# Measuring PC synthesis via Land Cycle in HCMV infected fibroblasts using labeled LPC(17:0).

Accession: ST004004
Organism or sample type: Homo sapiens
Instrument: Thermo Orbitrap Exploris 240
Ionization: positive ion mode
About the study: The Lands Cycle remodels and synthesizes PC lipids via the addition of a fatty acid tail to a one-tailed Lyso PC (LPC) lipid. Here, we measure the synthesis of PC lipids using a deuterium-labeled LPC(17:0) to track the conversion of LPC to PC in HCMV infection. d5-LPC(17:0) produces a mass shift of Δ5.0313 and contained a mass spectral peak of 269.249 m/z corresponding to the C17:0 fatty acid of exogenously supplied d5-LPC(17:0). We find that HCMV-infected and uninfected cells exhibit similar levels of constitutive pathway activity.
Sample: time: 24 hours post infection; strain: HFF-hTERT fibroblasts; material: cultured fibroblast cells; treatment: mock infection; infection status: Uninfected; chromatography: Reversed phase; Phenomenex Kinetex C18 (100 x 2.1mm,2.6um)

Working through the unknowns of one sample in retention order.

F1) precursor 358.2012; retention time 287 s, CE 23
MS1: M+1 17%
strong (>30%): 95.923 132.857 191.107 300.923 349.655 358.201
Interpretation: Tentative composition C21H28NO4+.

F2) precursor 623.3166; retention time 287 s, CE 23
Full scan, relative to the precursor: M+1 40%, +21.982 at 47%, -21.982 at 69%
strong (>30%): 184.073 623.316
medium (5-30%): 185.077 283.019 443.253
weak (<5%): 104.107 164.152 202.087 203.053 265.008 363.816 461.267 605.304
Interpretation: Mass differences fit C6H12O6 to 443.253. No formula scored well. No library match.

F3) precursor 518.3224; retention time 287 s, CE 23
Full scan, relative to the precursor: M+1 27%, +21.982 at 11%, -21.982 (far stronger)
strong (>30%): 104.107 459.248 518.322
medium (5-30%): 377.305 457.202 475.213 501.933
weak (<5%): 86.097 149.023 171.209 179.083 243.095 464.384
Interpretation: A weak lead: LPC 16:0, C24H50NO7P, [M+Na]+.
Peak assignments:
  518.322 C24H50NNaO7P+ precursor
  459.248 C21H41NaO7P+ (C3H9N lost)
  149.023 C8H5O3+
  104.107 C5H14NO+
  86.097 C5H12N+

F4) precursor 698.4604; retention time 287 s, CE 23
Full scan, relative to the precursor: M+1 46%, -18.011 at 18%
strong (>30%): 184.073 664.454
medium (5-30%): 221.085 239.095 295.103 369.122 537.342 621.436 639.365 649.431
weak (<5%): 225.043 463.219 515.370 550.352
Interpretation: Tentative composition C34H69NO11P+. Another ion of the same compound would help confirm this.
Peak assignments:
  515.370 C25H56O8P+
  184.073 C5H15NO4P+

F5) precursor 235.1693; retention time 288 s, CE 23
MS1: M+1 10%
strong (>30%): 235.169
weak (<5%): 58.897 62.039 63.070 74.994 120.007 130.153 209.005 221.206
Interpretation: Tentative composition C15H23O2+. This scan alone may not settle the call.

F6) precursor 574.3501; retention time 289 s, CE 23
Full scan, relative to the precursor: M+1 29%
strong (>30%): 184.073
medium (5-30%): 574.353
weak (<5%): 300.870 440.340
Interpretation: Tentative composition C29H53NO8P+.
Peak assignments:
  574.353 C29H53NO8P+ precursor
  184.073 C5H15NO4P+

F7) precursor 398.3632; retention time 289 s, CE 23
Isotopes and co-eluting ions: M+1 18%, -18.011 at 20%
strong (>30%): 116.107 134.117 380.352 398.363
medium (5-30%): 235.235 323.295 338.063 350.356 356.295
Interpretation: A weak lead: FA 18:1 amide of diisopropanolamine, C24H47NO3, [M+H]+.
Peak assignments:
  398.363 C24H48NO3+ precursor
  380.352 C24H46NO2+ (H2O lost)
  323.295 C21H39O2+ (C3H9NO lost)
  134.117 C6H16NO2+
  116.107 C6H14NO+

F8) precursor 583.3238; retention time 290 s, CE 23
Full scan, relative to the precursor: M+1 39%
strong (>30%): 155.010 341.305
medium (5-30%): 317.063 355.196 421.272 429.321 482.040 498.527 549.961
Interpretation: Likely the lipid LPI 18:0 (C27H53O12P, [M+H-H2O]+).
Peak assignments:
  429.321 C24H45O6+
  421.272 C21H42O6P+
  341.305 C21H41O3+
  317.063 C9H18O10P+
  155.010 C3H8O5P+

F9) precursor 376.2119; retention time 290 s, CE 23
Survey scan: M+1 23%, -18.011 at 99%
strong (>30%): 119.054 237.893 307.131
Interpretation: Tentative composition C21H30NO5+. This scan alone may not settle the call.

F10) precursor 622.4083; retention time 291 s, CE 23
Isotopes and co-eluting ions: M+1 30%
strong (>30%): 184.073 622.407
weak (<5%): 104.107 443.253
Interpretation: Likely the lipid PC 23:1;O (C31H60NO9P, [M+H]+).
Peak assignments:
  622.407 C31H61NO9P+ precursor
  184.073 C5H15NO4P+

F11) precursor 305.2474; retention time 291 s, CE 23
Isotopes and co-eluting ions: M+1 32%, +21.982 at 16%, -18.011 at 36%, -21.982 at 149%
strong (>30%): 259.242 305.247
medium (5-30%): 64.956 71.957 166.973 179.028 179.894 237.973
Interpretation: Tentative composition C20H33O2+.

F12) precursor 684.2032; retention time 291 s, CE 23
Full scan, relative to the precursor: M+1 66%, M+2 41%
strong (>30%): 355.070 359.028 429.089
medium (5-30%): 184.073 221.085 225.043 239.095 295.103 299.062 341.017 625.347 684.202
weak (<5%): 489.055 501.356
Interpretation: Likely siloxane background ion.

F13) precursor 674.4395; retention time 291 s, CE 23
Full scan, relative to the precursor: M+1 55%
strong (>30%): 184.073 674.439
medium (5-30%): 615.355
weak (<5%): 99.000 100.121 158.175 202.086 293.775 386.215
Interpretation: A weak lead: PS O-29:3, C35H64NO9P, [M+H]+.
Peak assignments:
  674.439 C35H65NO9P+ precursor
  184.073 C5H15NO4P+

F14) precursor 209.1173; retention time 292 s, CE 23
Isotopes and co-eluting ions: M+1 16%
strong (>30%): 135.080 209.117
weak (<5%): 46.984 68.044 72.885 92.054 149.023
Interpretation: Tentative composition C12H17O3+.
Peak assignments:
  209.117 C12H17O3+ precursor
  135.080 C9H11O+ (C3H6O2 lost)

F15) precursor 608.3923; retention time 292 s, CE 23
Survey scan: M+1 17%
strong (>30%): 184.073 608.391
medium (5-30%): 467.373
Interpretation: Tentative composition C30H59NO9P+.
Peak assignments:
  608.391 C30H59NO9P+ precursor
  467.373 C28H51O5+
  184.073 C5H15NO4P+
